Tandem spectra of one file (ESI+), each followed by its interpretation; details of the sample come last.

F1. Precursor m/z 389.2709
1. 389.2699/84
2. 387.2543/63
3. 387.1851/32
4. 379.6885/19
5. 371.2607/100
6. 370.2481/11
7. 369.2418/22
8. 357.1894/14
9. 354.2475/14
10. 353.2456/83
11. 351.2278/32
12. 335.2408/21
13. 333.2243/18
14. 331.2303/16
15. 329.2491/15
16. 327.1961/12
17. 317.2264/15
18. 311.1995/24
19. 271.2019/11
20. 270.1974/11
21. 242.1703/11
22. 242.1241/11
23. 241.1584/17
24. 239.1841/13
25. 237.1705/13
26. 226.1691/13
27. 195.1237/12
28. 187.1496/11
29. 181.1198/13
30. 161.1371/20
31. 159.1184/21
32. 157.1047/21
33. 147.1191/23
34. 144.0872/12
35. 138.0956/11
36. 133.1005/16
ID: Composition C24H37O4+; not identified further. RT 242 s.

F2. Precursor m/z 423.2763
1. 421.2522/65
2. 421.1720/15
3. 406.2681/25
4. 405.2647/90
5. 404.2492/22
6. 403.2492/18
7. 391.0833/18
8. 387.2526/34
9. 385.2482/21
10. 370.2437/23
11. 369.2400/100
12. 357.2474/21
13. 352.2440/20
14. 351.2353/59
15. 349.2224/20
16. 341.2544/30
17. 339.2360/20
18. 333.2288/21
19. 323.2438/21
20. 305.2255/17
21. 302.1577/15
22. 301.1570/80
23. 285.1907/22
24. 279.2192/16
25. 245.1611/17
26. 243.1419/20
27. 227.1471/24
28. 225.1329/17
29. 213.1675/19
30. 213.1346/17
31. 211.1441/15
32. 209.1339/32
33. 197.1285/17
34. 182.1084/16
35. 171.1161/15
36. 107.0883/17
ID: Composition C24H39O6+; not identified further. RT 243 s.

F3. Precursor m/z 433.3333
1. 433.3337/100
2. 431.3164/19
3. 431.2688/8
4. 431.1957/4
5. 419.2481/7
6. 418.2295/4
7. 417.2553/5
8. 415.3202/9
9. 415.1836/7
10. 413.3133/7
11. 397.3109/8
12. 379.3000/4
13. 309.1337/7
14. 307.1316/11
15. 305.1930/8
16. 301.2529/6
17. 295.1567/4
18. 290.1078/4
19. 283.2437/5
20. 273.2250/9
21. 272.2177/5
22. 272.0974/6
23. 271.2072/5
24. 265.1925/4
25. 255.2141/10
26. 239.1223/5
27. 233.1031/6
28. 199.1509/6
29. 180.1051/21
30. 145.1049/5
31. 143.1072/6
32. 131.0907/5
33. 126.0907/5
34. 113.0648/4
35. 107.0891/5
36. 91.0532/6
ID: Ion formula probably C27H45O4+. RT 238 s.

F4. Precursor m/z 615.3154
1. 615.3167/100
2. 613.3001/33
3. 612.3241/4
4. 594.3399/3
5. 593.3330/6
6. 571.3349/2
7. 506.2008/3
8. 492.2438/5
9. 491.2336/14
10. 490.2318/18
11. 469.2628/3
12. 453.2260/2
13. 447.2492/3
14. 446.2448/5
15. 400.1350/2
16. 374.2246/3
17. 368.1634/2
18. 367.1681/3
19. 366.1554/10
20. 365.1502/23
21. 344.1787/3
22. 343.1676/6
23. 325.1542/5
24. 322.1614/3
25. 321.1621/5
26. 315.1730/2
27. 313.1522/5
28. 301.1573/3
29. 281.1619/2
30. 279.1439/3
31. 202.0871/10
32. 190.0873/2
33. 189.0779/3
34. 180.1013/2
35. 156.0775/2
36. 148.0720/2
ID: Composition C33H44N4NaO6+; not identified further. Likely class: Tetrapyrroles and derivatives. RT 245 s.
Assigned peaks: 148.0720 C4H10N3O3+ | 156.0775 C6H10N3O2+ | 279.1439 C11H20N4NaO3+ | 571.3349 C32H44N4NaO4+ (loss of CO2) | 615.3167 precursor

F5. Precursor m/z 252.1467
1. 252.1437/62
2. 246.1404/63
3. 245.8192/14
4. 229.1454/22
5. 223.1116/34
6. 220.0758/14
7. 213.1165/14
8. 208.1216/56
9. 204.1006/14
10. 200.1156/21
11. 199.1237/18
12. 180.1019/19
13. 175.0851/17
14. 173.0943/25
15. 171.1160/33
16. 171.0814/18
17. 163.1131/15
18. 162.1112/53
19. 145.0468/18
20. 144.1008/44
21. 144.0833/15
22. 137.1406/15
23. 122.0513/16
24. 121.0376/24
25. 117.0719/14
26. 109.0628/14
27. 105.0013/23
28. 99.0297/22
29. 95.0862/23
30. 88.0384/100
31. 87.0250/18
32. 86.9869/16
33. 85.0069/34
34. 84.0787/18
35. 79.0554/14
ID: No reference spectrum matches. No formula scored well. By mass alone: 88.0384 C3H6NO2+, 79.0554 C6H7+. RT 241 s.

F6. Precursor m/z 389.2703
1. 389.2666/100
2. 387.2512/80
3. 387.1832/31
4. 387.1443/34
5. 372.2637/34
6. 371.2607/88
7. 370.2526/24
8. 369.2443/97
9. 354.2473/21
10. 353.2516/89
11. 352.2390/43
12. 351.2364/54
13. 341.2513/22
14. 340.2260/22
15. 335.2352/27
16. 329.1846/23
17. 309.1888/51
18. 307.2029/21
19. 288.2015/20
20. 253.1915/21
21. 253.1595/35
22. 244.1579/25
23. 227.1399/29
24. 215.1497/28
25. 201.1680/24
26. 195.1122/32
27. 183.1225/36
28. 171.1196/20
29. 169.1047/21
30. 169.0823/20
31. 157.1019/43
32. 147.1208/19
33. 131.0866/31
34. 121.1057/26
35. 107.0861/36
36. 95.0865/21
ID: Composition C24H37O4+; not identified further. RT 247 s.

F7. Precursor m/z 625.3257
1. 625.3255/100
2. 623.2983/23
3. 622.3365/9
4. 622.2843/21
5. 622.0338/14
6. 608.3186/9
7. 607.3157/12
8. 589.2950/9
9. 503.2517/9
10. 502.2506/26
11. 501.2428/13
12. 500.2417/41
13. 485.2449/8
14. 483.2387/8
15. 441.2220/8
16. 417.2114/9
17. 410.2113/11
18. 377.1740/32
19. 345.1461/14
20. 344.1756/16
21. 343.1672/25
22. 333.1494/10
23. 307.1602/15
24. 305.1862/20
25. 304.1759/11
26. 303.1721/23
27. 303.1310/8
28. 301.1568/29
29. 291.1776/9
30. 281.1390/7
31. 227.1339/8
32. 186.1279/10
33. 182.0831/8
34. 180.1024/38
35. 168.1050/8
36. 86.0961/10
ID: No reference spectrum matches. Tentative formulas, best first: C33H45N4O8+ (85% of fragment height). Neutral losses: H2O to 607.3157. By mass alone: 86.0961 C5H12N+. Often a marker: 86.0961 (leucine or isoleucine immonium); isomers are possible. RT 237 s.

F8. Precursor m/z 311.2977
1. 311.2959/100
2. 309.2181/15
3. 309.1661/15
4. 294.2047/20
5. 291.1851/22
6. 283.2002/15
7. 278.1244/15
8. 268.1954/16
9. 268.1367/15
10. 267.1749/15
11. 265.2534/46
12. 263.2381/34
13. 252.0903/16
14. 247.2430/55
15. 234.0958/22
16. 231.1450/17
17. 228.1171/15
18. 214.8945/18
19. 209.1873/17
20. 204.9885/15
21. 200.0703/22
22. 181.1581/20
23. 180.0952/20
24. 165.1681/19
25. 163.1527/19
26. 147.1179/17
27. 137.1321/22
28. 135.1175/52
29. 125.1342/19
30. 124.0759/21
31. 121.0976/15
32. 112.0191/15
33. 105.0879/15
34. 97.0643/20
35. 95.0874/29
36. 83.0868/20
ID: Tentatively the lipid FA 18:1 ethyl ester (C20H38O2, [M+H]+). RT 238 s.

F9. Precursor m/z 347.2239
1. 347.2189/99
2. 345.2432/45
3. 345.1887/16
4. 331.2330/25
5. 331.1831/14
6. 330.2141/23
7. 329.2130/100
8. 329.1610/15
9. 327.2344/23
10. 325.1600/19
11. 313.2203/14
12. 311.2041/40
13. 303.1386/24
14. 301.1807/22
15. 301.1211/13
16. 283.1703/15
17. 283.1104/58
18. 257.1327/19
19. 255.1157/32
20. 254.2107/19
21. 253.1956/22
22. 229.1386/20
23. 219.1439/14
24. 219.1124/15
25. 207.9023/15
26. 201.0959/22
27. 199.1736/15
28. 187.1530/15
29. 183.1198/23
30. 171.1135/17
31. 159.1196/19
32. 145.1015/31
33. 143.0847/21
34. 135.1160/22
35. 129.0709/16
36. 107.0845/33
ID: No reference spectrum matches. No formula scored well. Neutral losses: H2O to 329.2130, 2 H2O to 311.2041, C2H6O to 301.1807. RT 245 s.

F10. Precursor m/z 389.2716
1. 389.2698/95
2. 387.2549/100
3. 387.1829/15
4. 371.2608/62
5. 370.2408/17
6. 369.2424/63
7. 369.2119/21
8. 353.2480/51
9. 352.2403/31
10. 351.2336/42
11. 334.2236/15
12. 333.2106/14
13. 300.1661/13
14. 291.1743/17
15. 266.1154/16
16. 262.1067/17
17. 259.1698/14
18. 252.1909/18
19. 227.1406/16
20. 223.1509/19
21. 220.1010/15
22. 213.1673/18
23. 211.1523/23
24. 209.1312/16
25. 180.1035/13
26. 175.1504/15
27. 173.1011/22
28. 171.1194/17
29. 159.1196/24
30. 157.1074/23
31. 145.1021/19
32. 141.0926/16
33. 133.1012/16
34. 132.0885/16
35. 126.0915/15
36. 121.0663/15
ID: Ion formula probably C24H37O4+. RT 243 s.

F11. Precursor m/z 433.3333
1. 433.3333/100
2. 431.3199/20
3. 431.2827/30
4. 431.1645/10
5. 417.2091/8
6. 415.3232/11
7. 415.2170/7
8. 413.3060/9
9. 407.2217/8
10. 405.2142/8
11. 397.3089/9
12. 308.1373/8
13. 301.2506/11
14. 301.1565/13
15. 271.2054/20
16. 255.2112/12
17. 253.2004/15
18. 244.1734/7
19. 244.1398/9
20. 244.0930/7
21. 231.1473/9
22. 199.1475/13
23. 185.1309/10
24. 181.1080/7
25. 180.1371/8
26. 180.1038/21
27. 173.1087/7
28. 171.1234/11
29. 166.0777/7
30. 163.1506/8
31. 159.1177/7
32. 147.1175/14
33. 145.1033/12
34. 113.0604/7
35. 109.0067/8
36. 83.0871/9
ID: Ion formula probably C27H45O4+. RT 239 s.

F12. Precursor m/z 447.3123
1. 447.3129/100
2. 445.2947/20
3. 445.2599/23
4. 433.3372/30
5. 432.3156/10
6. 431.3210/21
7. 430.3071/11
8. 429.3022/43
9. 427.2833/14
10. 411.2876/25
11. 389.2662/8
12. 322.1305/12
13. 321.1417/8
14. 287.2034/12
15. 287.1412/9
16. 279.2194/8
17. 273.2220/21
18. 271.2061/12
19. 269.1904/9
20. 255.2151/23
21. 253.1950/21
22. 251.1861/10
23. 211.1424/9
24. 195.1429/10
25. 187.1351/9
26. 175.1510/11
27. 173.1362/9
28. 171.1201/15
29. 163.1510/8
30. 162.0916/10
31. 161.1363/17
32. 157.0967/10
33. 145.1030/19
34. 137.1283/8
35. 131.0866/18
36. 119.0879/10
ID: Ion formula probably C27H43O5+. RT 239 s.
Possible structures for C27H42O5 [M+H]+ (probability): 0.19 CC1COC2(OC3CC4C5CCC6CC(O)CCC6(C)C5CC(O)C4(C)C3C2C)C(=O)C1 | 0.11 CC1CCC2(OC1)OC1CC3C4CCC5CC(=O)C(O)CC5(C)C4CC(O)C3(C)C1C2C | 0.09 CC1CCC2(OC1)OC1CC3C4CCC5C(O)C(=O)CCC5(C)C4CC(O)C3(C)C1C2C | 0.61 something else
Assigned peaks: 119.0879 C9H11+ | 131.0866 C10H11+ | 145.1030 C11H13+ | 163.1510 C12H19+ | 171.1201 C13H15+ | 175.1510 C13H19+ | 187.1351 C10H19O3+ | 251.1861 C12H27O5+ | 253.1950 C19H25+ | 255.2151 C19H27+ | 269.1904 C19H25O+ | 271.2061 C19H27O+ | 273.2220 C19H29O+ | 279.2194 C14H31O5+ | 287.2034 C19H27O2+ | 429.3022 C27H41O4+ (loss of H2O) | 447.3129 precursor

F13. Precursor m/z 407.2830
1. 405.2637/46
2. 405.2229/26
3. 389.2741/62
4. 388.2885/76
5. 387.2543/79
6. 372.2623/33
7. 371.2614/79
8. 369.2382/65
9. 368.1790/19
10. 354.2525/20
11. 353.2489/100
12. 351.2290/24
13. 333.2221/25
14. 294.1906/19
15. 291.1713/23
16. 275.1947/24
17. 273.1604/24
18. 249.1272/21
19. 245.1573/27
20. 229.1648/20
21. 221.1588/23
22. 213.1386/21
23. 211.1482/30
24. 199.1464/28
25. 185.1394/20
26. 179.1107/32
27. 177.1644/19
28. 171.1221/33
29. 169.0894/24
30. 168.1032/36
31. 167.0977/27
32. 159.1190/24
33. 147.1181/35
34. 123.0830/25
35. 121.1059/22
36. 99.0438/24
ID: Ion formula probably C24H39O5+. RT 243 s.

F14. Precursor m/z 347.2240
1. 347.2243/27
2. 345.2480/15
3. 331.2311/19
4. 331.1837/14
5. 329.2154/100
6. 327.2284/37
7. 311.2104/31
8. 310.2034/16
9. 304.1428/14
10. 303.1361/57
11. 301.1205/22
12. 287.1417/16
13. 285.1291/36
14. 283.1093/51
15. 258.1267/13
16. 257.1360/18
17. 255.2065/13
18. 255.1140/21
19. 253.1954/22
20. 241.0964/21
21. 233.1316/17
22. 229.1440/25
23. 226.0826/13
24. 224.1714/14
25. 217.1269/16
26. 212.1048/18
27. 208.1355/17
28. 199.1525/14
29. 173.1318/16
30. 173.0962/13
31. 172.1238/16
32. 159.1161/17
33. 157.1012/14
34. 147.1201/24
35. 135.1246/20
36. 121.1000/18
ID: Ion formula probably C21H31O4+. Much of the strong signal is not assigned to this ion. RT 245 s.

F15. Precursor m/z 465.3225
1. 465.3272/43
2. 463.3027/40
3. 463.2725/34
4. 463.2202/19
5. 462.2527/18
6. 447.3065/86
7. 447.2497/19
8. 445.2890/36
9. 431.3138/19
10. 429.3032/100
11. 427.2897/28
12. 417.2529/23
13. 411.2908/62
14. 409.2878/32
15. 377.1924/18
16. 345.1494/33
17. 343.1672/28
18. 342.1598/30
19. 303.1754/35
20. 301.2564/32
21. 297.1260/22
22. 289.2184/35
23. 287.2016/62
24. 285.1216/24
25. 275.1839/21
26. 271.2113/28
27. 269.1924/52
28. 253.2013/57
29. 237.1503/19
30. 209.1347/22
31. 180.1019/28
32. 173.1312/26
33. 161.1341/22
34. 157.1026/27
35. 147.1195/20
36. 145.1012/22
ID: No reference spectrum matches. No formula scored well. Neutral losses: 2 H2O to 429.3032, 3 H2O to 411.2908. RT 239 s.

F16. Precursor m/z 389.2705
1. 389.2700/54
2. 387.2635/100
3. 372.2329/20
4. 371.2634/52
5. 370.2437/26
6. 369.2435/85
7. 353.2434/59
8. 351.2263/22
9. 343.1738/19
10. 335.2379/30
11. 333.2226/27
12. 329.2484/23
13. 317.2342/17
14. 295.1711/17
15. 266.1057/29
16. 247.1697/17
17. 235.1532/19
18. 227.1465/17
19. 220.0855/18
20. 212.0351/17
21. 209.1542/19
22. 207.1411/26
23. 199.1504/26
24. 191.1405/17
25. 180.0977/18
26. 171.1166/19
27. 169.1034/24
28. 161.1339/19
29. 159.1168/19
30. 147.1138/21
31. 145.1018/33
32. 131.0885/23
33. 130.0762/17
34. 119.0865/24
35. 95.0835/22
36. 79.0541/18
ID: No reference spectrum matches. No formula scored well. Neutral losses: H2O to 371.2634, 3 H2O to 335.2379, C2H4O2 to 329.2484. RT 246 s.

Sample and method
Organism: Mus musculus
Mass spectrometer: maXis
Preparation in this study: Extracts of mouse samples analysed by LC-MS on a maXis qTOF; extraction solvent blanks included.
Model: MUP-uPA
Genotype: Cd8a knockout
Dataset: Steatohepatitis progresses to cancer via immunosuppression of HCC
